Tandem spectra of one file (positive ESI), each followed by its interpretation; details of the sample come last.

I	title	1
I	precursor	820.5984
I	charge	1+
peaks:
• (628.8869 4.1)
• (527.0024 4.2)
• (508.1284 4.3)
• (329.1893 12.1)
• (269.1543 6.6) <C18H21O2+>
• (251.1437 16.7) <C18H19O+>
• (225.1272 14.1) <C16H17O+>
• (205.1003 3.6)
• (201.8361 3.9)
• (184.0727 5.8)
• (177.1124 10.2) <C8H17O4+>
• (175.8322 4.0)
• (133.0860 39.4) <C6H13O3+>
• (131.0856 5.5) <C10H11+>
• (121.0647 10.4) <C8H9O+>
• (107.0709 4.4) <C4H11O3+>
• (105.0703 100.0) <C8H9+>
• (89.0602 62.2) <C4H9O2+>
• (87.0446 14.3) <C4H7O2+>
Assignment: Best ion formula, uncertain: C40H86NO15+. The call may need more than this one scan. Estimated probability 0.67. RT 645 s.
Ranked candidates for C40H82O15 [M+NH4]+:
  CCCCCCCCCCCCOCCOCCOCCOCCOCCOCCOCCOCCOCCOCCOCCOCCOCCOCCO, p=30%
  none of these, p=70%

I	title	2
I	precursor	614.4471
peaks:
• (614.4549 3.9) <precursor>
• (301.2728 4.4)
• (257.2478 10.7) <C16H33O2+>
• (235.1180 5.3) <C10H19O6+>
• (207.1230 3.3)
• (177.1119 18.4) <C8H17O4+>
• (173.1537 6.0) <C10H21O2+>
• (147.1020 4.9) <C7H15O3+>
• (147.0652 10.3) <C6H11O4+>
• (133.0861 49.9) <C6H13O3+>
• (131.0705 6.1) <C6H11O3+>
• (121.0867 3.6)
• (117.0915 19.5) <C6H13O2+>
• (117.0545 3.2)
• (115.1118 3.2)
• (115.0755 10.6) <C6H11O2+>
• (113.0604 4.3) <C6H9O2+>
• (111.1172 5.2) <C8H15+>
• (103.0760 13.4) <C5H11O2+>
• (103.0394 100.0) <C4H7O3+>
• (99.1175 3.2)
• (99.0810 3.1)
• (97.1018 6.0) <C7H13+>
• (97.0653 4.7) <C6H9O+>
• (89.0602 91.5) <C4H9O2+>
• (87.0445 18.0) <C4H7O2+>
• (85.1018 28.7) <C6H13+>
• (83.0863 3.6)
Assignment: Tentatively CCCCCCCCCCCCOCCOCCOCCOCCOCCOCCOCCOCCOCC(=O)O or a related isomer (C30H60O11, [M+NH4]+). Estimated probability 0.66. RT 646 s.
Ranked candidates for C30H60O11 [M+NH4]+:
  CCCCCCCCCCCCOCCOCCOCCOCCOCCOCCOCCOCCOCC(=O)O, p=66%
  none of these, p=34%

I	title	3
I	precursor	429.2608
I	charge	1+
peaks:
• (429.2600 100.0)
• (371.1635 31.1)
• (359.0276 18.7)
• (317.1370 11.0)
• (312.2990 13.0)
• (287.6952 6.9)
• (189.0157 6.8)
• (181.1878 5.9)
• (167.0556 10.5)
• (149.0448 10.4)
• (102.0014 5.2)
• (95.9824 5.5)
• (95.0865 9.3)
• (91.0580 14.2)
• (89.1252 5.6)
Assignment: Composition C24H38NaO5+; not identified further. This ion alone may not settle the call. RT 656 s.

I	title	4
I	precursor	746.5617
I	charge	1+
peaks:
• (440.4346 3.3)
• (419.9973 4.8)
• (418.9946 5.4)
• (415.0360 5.0)
• (299.0636 4.9)
• (282.1174 3.2)
• (273.1879 3.5)
• (271.2644 3.7)
• (225.0431 7.0)
• (223.0631 4.3)
• (177.1115 17.8) <C8H17O4+>
• (175.0973 4.0)
• (167.0555 3.5)
• (133.0861 67.4) <C6H13O3+>
• (131.0703 3.1)
• (117.0912 13.9) <C6H13O2+>
• (97.1018 5.1) <C7H13+>
• (91.0580 6.8)
• (89.0603 100.0) <C4H9O2+>
• (87.0446 10.8) <C4H7O2+>
• (85.1017 16.8) <C6H13+>
• (83.0863 3.0)
Assignment: C37H80NO13+; most likely C37H76O13 as [M+NH4]+. No structure assigned. Estimated probability 0.74. RT 660 s.
Ranked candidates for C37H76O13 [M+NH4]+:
  CCCCCCCCCCCCCOCCOCCOCCOCCOCCOCCOCCOCCOCCOCCOCCOCCO, p=37%
  CC(C)CCCCCCCCCCOCCOCCOCCOCCOCCOCCOCCOCCOCCOCCOCCOCCO, p=4%
  none of these, p=59%

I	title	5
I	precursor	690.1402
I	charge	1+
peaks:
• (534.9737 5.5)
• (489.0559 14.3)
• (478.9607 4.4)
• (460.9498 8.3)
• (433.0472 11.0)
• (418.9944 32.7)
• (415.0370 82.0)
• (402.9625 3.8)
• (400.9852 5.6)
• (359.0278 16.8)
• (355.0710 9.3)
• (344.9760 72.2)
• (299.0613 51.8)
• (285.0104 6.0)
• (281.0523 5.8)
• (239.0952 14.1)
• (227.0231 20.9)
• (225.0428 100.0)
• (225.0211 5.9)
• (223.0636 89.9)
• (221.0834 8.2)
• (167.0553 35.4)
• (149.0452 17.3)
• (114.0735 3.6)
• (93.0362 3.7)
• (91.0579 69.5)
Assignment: Likely siloxane background ion. Estimated probability 0.95. RT 664 s.

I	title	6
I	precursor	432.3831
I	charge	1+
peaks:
• (432.3815 7.0) <precursor>
• (282.2797 21.2) <C18H36NO+>
• (226.9524 5.2)
• (221.9857 4.7)
• (208.0630 4.0)
• (168.1383 33.3) <C10H18NO+>
• (158.9637 5.1)
• (151.1118 72.3) <C10H15O+>
• (150.1278 15.9) <C10H16N+>
• (150.0916 5.1) <C9H12NO+>
• (133.1012 89.8) <C10H13+>
• (122.0038 4.3)
• (119.0859 13.3) <C9H11+>
• (110.0966 20.2) <C7H12N+>
• (109.1015 6.5) <C8H13+>
• (107.0859 7.3) <C8H11+>
• (105.0705 11.1) <C8H9+>
• (98.0970 19.7) <C6H12N+>
• (93.0704 100.0) <C7H9+>
• (91.0546 8.2) <C7H7+>
• (90.9771 17.0)
• (89.0603 5.0)
• (83.0864 4.2) <C6H11+>
• (81.0704 10.0) <C6H9+>
• (76.0121 4.1)
Assignment: C28H50NO2+; most likely C28H49NO2 as [M+H]+. No structure assigned. Estimated probability 0.75. RT 702 s.

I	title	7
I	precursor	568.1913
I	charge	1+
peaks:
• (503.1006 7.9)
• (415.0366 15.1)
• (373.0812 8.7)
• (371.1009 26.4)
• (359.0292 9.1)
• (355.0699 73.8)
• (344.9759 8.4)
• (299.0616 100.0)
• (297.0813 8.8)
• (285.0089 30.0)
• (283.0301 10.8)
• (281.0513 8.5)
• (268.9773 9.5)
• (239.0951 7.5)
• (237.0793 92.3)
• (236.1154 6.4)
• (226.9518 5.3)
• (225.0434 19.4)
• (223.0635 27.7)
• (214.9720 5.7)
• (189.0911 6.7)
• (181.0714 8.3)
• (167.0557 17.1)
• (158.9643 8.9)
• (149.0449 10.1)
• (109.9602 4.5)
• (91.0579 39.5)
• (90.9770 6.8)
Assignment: Likely siloxane background ion. Estimated probability 0.95. RT 704 s.

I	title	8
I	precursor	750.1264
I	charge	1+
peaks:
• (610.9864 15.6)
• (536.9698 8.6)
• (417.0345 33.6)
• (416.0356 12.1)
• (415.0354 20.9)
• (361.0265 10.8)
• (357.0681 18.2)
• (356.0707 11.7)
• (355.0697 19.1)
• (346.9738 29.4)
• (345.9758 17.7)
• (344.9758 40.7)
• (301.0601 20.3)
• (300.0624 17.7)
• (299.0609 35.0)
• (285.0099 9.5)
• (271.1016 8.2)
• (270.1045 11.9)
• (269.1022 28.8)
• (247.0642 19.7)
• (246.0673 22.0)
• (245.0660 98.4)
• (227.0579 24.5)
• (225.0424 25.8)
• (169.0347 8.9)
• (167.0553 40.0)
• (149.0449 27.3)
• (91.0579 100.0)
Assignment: Low-mass fragments fit 149.0449 C5H9O5+. Formula: undetermined. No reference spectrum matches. RT 705 s.

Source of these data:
Source given for the study: environmental samples
MS platform: Q Exactive
Method: C18 reverse phase, Q Exactive
Depth (m): 10
Setting: reef
Extract: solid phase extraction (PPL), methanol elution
Material: seawater dissolved organic matter
Dataset: DOM samples from Aruba 2019
